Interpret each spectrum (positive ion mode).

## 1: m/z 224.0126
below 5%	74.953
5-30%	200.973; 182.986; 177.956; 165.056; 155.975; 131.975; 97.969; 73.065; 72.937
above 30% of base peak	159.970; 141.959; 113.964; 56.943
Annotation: Likely inorganic or metal-containing ion. Estimated probability 0.80. RT 584 s.

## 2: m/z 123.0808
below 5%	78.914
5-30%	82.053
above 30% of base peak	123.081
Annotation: Tentative composition C8H11O+. RT 577 s.

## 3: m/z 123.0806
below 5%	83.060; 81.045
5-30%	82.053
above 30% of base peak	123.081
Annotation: Tentative composition C8H11O+. A better scan would help confirm this. RT 568 s.

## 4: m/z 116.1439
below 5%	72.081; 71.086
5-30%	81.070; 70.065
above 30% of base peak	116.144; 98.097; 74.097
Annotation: C7H18N+; most likely C7H17N as [M+H]+. No structure assigned. RT 570 s.

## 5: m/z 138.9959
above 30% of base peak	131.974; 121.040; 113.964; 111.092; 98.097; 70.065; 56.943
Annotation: Likely inorganic or metal-containing ion. Estimated probability 0.80. RT 568 s.

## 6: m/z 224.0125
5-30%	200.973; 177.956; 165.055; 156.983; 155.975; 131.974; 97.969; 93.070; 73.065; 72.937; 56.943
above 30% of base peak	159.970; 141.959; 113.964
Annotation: Likely inorganic or metal-containing ion. Estimated probability 0.80. RT 566 s.

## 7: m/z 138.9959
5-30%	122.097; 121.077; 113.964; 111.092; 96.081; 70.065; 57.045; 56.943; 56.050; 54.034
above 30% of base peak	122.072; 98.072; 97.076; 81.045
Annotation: Reads as iron adduct ion (FeC4H7N2+). A better scan would help confirm this. Estimated probability 0.89. RT 577 s.

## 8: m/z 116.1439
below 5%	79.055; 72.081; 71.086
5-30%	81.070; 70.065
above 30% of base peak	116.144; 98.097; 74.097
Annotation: C7H18N+; most likely C7H17N as [M+H]+. No structure assigned. RT 578 s.

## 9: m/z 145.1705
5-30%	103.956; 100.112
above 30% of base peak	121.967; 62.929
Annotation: C8H21N2+; most likely C8H20N2 as [M+H]+. No structure assigned. Much of the strong signal is not assigned to this ion. RT 585 s.

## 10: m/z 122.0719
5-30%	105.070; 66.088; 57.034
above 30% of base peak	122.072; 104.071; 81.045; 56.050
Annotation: Tentative composition C6H8N3+. RT 575 s.

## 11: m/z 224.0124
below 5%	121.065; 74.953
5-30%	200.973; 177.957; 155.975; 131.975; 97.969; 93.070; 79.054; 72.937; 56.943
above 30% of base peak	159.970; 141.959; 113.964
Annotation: Likely inorganic or metal-containing ion. Estimated probability 0.80. RT 580 s.

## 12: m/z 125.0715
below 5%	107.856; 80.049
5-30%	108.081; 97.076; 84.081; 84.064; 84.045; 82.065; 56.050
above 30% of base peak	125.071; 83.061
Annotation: C6H9N2O+; most likely C6H8N2O as [M+H]+. No structure assigned. Estimated probability 0.75. RT 582 s.
Peak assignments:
56.050: C3H6N+ (loss of C3H3NO)
80.049: C5H6N+ (loss of CH3NO)
82.065: C5H8N+ (loss of HNCO)
83.061: C4H7N2+ (loss of C2H2O)
84.045: C4H6NO+ (loss of C2H3N)
97.076: C5H9N2+ (loss of CO)
125.071: C6H9N2O+ precursor

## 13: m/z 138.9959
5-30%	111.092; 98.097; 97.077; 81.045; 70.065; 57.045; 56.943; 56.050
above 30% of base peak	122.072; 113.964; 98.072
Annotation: Reads as iron adduct ion (FeC4H7N2+). A better scan would help confirm this. Estimated probability 0.89. RT 586 s.

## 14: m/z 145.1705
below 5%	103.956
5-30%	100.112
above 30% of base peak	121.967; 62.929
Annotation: C8H21N2+; most likely C8H20N2 as [M+H]+. No structure assigned. Much of the strong signal is not assigned to this ion. RT 570 s.

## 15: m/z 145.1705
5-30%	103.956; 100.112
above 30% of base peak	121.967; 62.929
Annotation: C8H21N2+; most likely C8H20N2 as [M+H]+. No structure assigned. Much of the strong signal is not assigned to this ion. RT 566 s.

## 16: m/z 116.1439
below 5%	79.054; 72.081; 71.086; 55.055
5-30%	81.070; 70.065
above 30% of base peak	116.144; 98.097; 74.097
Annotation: C7H18N+; most likely C7H17N as [M+H]+. No structure assigned. RT 582 s.

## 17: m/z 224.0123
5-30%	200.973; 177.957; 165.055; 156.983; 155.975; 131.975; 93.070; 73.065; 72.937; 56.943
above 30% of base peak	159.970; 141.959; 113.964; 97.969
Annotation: Likely inorganic or metal-containing ion. Estimated probability 0.80. RT 575 s.

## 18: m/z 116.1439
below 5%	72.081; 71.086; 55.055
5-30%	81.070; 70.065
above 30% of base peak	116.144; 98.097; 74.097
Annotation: C7H18N+; most likely C7H17N as [M+H]+. No structure assigned. RT 585 s.

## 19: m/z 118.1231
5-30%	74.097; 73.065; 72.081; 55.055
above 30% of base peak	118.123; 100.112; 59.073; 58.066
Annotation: Likely N,N-Diethylethanolamine, CCN(CC)CCO (C6H15NO, [M+H]+). Estimated probability 0.84. RT 569 s.
Candidates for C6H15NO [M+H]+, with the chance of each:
N,N-Diethylethanolamine, CCN(CC)CCO: 84%
none of these: 16%
Peak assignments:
55.055: C4H7+ (loss of C2H9NO)
58.066: C3H8N+ (loss of C3H8O)
72.081: C4H10N+ (loss of C2H6O)
73.065: C4H9O+ (loss of C2H7N)
74.097: C4H12N+ (loss of C2H4O)
100.112: C6H14N+ (loss of H2O)
118.123: C6H16NO+ precursor

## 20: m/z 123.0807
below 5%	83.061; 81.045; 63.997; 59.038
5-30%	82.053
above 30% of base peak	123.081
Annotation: Tentative composition C8H11O+. A better scan would help confirm this. RT 587 s.

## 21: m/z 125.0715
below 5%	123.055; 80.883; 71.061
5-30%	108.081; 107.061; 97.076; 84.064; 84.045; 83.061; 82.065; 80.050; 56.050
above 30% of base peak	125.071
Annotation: C6H9N2O+; most likely C6H8N2O as [M+H]+. No structure assigned. Estimated probability 0.74. RT 577 s.
Peak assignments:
56.050: C3H6N+ (loss of C3H3NO)
71.061: C3H7N2+ (loss of C3H2O)
80.050: C5H6N+ (loss of CH3NO)
82.065: C5H8N+ (loss of HNCO)
83.061: C4H7N2+ (loss of C2H2O)
84.045: C4H6NO+ (loss of C2H3N)
97.076: C5H9N2+ (loss of CO)
107.061: C6H7N2+ (loss of H2O)
125.071: C6H9N2O+ precursor

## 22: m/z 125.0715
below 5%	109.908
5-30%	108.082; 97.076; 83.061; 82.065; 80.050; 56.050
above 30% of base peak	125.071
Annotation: C6H9N2O+; most likely C6H8N2O as [M+H]+. No structure assigned. Estimated probability 0.74. RT 587 s.
Peak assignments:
56.050: C3H6N+ (loss of C3H3NO)
80.050: C5H6N+ (loss of CH3NO)
82.065: C5H8N+ (loss of HNCO)
83.061: C4H7N2+ (loss of C2H2O)
97.076: C5H9N2+ (loss of CO)
125.071: C6H9N2O+ precursor

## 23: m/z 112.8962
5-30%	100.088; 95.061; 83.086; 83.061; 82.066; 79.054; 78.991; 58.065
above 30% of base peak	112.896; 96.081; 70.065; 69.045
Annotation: No confident match or formula. RT 567 s.

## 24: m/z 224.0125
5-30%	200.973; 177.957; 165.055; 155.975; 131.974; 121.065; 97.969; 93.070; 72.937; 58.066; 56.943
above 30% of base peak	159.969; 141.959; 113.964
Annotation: Likely inorganic or metal-containing ion. Estimated probability 0.80. RT 570 s.

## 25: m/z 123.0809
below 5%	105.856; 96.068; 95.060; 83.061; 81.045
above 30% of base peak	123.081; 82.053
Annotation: Composition C8H11O+; not identified further. A better scan would help confirm this. RT 572 s.

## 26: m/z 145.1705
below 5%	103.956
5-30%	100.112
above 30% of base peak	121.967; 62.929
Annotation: C8H21N2+; most likely C8H20N2 as [M+H]+. No structure assigned. Much of the strong signal is not assigned to this ion. RT 573 s.

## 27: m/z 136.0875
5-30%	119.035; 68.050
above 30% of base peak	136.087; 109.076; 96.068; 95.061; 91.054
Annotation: Composition C7H10N3+; not identified further. Estimated probability 1.00. RT 576 s.
Peak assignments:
68.050: C4H6N+ (loss of C3H4N2)
95.061: C5H7N2+ (loss of C2H3N)
109.076: C6H9N2+ (loss of HCN)
136.087: C7H10N3+ precursor

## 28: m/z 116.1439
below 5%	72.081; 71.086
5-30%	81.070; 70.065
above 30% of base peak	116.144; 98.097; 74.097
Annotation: C7H18N+; most likely C7H17N as [M+H]+. No structure assigned. RT 567 s.

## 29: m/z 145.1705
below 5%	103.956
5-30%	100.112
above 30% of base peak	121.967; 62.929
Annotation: C8H21N2+; most likely C8H20N2 as [M+H]+. No structure assigned. Much of the strong signal is not assigned to this ion. RT 581 s.

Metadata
Source: Mus musculus
Acquired on: Q Exactive
Study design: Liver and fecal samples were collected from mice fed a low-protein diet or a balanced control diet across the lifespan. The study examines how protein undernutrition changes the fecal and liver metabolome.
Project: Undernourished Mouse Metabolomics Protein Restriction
